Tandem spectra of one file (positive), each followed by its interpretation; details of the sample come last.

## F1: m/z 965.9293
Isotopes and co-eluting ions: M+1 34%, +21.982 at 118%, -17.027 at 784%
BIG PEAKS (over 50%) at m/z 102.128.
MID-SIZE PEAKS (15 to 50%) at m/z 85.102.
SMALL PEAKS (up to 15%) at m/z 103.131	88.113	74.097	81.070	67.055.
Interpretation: By mass alone: 102.128 C6H16N+, 85.102 C6H13+. Retention 16.9 min. Collision energy 40.

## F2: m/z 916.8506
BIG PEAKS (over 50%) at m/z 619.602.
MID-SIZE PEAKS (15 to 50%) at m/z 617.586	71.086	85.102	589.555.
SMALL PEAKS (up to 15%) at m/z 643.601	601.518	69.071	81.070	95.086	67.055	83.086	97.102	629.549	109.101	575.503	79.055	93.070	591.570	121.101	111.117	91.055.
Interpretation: By mass alone: 109.101 C8H13+, 97.102 C7H13+, 95.086 C7H11+, 85.102 C6H13+, 83.086 C6H11+, 81.070 C6H9+, 71.086 C5H11+, 69.071 C5H9+, 67.055 C5H7+. The spectrum may be mixed. Retention 17.0 min. Collision energy 40.

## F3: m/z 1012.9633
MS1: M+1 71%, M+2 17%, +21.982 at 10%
BIG PEAKS (over 50%) at m/z 88.113 [C5H14N+].
SMALL PEAKS (up to 15%) at m/z 81.070 [C6H9+]	91.055 [C7H7+]	95.086 [C7H11+]	71.086 [C5H11+]	685.609	690.652	665.633	83.086	109.101	691.658	93.071	97.102	184.073	715.663	713.652	79.055	664.629	117.070	657.585	981.380.
Interpretation: Tentative composition C66H126NO5+. This ion alone may not settle the call. Retention 17.0 min. Collision energy 40.

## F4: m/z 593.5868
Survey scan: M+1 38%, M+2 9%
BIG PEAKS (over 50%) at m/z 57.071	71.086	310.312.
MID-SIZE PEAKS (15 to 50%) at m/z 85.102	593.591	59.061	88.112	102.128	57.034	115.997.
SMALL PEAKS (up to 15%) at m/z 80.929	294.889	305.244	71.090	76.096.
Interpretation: By mass alone: 102.128 C6H16N+, 88.112 C5H14N+, 85.102 C6H13+, 71.086 C5H11+, 59.061 C2H7N2+, 57.071 C4H9+, 57.034 C3H5O+. Retention 16.9 min. Collision energy 40.

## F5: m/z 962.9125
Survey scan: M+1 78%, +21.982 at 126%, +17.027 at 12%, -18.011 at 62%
BIG PEAKS (over 50%) at m/z 88.113.
MID-SIZE PEAKS (15 to 50%) at m/z 102.128.
SMALL PEAKS (up to 15%) at m/z 89.116	93.070 [C7H9+]	109.102 [C8H13+]	81.070 [C6H9+]	95.086 [C7H11+]	116.107	67.055 [C5H7+]	91.055 [C7H7+]	635.592	227.170	623.036	224.838.
Interpretation: Tentative composition C61H120NO6+. A better scan would help confirm this. Retention 17.0 min. Collision energy 40.

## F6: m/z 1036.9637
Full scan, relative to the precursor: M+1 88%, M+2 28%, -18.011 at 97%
BIG PEAKS (over 50%) at m/z 88.113 [C5H14N+]	687.629 [C45H83O4+].
MID-SIZE PEAKS (15 to 50%) at m/z 81.070 [C6H9+]	95.086 [C7H11+]	91.055 [C7H7+]	691.651	681.580 [C45H77O4+]	690.648	79.055 [C6H7+]	93.070 [C7H9+]	709.614 [C47H81O4+]	105.070 [C8H9+]	83.086 [C6H11+]	653.547	109.101 [C8H13+]	107.086 [C8H11+]	131.085 [C10H11+]	97.102 [C7H13+].
SMALL PEAKS (up to 15%) at m/z 315.268 [C22H35O+]	121.101 [C9H13+]	119.085 [C9H11+]	689.637 [C44H83NO4+•].
Interpretation: Tentative composition C68H126NO5+. This ion alone may not settle the call. Retention 16.9 min. Collision energy 40.

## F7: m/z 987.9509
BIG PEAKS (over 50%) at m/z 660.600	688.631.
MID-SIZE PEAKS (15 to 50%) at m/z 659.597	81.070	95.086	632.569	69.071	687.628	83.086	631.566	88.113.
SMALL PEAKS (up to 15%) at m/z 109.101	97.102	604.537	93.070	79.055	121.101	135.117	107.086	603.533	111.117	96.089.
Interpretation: By mass alone: 135.117 C10H15+, 121.101 C9H13+, 109.101 C8H13+, 107.086 C8H11+, 97.102 C7H13+, 95.086 C7H11+, 93.070 C7H9+, 88.113 C5H14N+, 83.086 C6H11+, 81.070 C6H9+, 79.055 C6H7+, 69.071 C5H9+. The spectrum may be mixed. Retention 17.1 min. Collision energy 40.

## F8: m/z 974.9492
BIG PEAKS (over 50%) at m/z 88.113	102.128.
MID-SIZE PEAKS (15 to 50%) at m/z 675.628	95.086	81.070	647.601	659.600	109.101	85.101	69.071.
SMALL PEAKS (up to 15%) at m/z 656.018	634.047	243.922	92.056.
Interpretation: By mass alone: 109.101 C8H13+, 102.128 C6H16N+, 95.086 C7H11+, 88.113 C5H14N+, 85.101 C6H13+, 81.070 C6H9+, 69.071 C5H9+. The spectrum may be mixed. Retention 17.1 min. Collision energy 40.

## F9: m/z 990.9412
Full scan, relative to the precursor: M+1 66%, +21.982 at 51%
BIG PEAKS (over 50%) at m/z 88.113	102.128.
MID-SIZE PEAKS (15 to 50%) at m/z 85.102 [C6H13+]	74.097.
SMALL PEAKS (up to 15%) at m/z 95.086 [C7H11+]	81.071 [C6H9+]	109.102 [C8H13+]	71.086 [C5H11+]	769.982	775.312	637.029	777.631	79.055 [C6H7+]	724.919	616.740	130.038.
Interpretation: Tentative composition C63H124NO6+. A better scan would help confirm this. Retention 16.9 min. Collision energy 40.

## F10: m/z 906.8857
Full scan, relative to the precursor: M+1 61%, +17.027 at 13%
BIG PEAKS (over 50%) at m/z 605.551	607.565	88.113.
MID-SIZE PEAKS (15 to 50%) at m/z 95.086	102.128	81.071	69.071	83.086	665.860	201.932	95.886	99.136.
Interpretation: By mass alone: 102.128 C6H16N+, 95.086 C7H11+, 88.113 C5H14N+, 83.086 C6H11+, 81.071 C6H9+, 69.071 C5H9+. Retention 17.0 min. Collision energy 40.

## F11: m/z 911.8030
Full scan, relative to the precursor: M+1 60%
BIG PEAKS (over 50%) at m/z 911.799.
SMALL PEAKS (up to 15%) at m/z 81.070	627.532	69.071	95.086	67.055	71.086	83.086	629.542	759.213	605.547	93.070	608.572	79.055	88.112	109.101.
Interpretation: By mass alone: 109.101 C8H13+, 95.086 C7H11+, 93.070 C7H9+, 88.112 C5H14N+, 83.086 C6H11+, 81.070 C6H9+, 79.055 C6H7+, 71.086 C5H11+, 69.071 C5H9+, 67.055 C5H7+. Retention 16.9 min. Collision energy 40.

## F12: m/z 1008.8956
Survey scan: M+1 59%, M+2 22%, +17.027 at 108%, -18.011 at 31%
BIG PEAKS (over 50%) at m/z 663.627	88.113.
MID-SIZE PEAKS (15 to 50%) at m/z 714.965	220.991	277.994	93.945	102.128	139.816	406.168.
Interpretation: Tentative composition C65H118NO6+. Retention 17.0 min. Collision energy 40.

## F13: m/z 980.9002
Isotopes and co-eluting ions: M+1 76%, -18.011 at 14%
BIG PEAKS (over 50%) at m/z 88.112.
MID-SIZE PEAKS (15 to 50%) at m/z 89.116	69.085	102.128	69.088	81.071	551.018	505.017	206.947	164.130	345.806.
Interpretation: By mass alone: 102.128 C6H16N+, 88.112 C5H14N+, 81.071 C6H9+. Retention 16.9 min. Collision energy 40.

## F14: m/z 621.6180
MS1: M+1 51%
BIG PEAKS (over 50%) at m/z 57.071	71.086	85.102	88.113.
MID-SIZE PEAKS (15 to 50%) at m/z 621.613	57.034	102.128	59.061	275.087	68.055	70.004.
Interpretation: By mass alone: 102.128 C6H16N+, 88.113 C5H14N+, 85.102 C6H13+, 71.086 C5H11+, 59.061 C2H7N2+, 57.071 C4H9+, 57.034 C3H5O+. Retention 17.1 min. Collision energy 40.

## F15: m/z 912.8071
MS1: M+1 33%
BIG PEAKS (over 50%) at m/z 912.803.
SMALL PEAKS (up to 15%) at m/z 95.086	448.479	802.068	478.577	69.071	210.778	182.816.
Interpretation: Tentative composition C57H108NaO6+. The selected precursor is its M+1 isotope peak. Retention 16.9 min. Collision energy 40.

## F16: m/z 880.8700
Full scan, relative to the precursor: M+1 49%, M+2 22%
BIG PEAKS (over 50%) at m/z 579.531	607.564	88.113	71.086 [C5H11+].
MID-SIZE PEAKS (15 to 50%) at m/z 81.071 [C6H9+]	95.086 [C7H11+]	85.102 [C6H13+]	102.128	89.060	560.826	746.255	258.733	133.086	61.903.
Interpretation: The ion is C56H114NO5+. A better scan would help confirm this. Retention 17.0 min. Collision energy 40.

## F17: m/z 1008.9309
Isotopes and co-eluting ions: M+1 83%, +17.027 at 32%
BIG PEAKS (over 50%) at m/z 663.628 [C43H83O4+].
MID-SIZE PEAKS (15 to 50%) at m/z 81.070 [C6H9+]	95.086 [C7H11+]	91.055 [C7H7+]	79.055 [C6H7+]	131.085 [C10H11+].
SMALL PEAKS (up to 15%) at m/z 93.070 [C7H9+]	117.070 [C9H9+]	623.503	707.596	651.531	105.070 [C8H9+]	109.101 [C8H13+]	85.102 [C6H13+]	71.086 [C5H11+]	311.237 [C22H31O+]	735.622	83.086 [C6H11+]	97.101 [C7H13+]	145.101 [C11H13+]	293.225	129.070 [C10H9+].
Interpretation: Tentative composition C66H122NO5+. This ion alone may not settle the call. Retention 16.9 min. Collision energy 40.

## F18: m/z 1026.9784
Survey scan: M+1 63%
BIG PEAKS (over 50%) at m/z 102.128 [C6H16N+].
MID-SIZE PEAKS (15 to 50%) at m/z 85.102 [C6H13+].
SMALL PEAKS (up to 15%) at m/z 88.113 [C5H14N+]	95.086	545.529	502.137	325.785	112.901	382.068	131.096.
Interpretation: Tentative composition C67H128NO5+. This ion alone may not settle the call. Retention 17.0 min. Collision energy 40.

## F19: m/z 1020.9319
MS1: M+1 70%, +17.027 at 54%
BIG PEAKS (over 50%) at m/z 102.128 [C6H16N+]	673.648 [C45H85O3+].
MID-SIZE PEAKS (15 to 50%) at m/z 85.102 [C6H13+]	97.102 [C7H13+]	83.086 [C6H11+]	103.131	95.086 [C7H11+]	721.648 [C49H85O3+].
SMALL PEAKS (up to 15%) at m/z 81.070 [C6H9+]	91.055 [C7H7+]	88.112 [C5H14N+]	651.537 [C43H71O4+]	71.086 [C5H11+]	107.086 [C8H11+]	111.117 [C8H15+]	79.055 [C6H7+]	119.086 [C9H11+]	109.102 [C8H13+]	93.071 [C7H9+]	723.660	105.070 [C8H9+]	201.164 [C15H21+].
Interpretation: Tentative composition C67H122NO5+. This ion alone may not settle the call. Retention 17.1 min. Collision energy 40.

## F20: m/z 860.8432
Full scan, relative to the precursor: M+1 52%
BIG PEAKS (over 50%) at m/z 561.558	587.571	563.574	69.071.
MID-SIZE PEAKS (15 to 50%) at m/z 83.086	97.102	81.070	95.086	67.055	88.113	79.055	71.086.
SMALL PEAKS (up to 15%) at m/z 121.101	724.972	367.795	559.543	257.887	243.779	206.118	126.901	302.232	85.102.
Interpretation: By mass alone: 121.101 C9H13+, 97.102 C7H13+, 95.086 C7H11+, 88.113 C5H14N+, 85.102 C6H13+, 83.086 C6H11+, 81.070 C6H9+, 79.055 C6H7+, 71.086 C5H11+, 69.071 C5H9+, 67.055 C5H7+. Retention 17.2 min. Collision energy 40.

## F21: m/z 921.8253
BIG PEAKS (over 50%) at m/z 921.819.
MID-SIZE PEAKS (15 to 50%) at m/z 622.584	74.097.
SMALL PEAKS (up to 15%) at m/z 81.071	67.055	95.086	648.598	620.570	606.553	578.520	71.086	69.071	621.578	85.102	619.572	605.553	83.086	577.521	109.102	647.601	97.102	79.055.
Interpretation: By mass alone: 109.102 C8H13+, 97.102 C7H13+, 95.086 C7H11+, 85.102 C6H13+, 83.086 C6H11+, 81.071 C6H9+, 79.055 C6H7+, 74.097 C4H12N+, 71.086 C5H11+, 69.071 C5H9+, 67.055 C5H7+. The spectrum may be mixed. Retention 17.0 min. Collision energy 40.

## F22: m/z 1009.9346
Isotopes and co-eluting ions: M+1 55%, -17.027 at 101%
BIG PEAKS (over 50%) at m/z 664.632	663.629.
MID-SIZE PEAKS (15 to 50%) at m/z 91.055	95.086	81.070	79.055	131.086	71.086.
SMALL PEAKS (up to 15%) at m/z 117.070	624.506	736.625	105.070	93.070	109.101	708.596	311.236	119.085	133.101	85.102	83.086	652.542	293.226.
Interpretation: By mass alone: 133.101 C10H13+, 131.086 C10H11+, 119.085 C9H11+, 117.070 C9H9+, 109.101 C8H13+, 105.070 C8H9+, 95.086 C7H11+, 93.070 C7H9+, 91.055 C7H7+, 85.102 C6H13+, 83.086 C6H11+, 81.070 C6H9+, 79.055 C6H7+, 71.086 C5H11+. Often a marker: 91.055 (benzyl or tropylium); isomers are possible. Retention 16.9 min. Collision energy 40.

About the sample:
Organism or sample type: Mus musculus
Instrument: Thermo Q Exactive Plus Orbitrap
Genotype: Fgf21 floxed control (wild type)
Time: 2 weeks post-surgery
Method: positive ion mode, reversed phase C18
Treatment: sham surgery (control)
Material: heart
This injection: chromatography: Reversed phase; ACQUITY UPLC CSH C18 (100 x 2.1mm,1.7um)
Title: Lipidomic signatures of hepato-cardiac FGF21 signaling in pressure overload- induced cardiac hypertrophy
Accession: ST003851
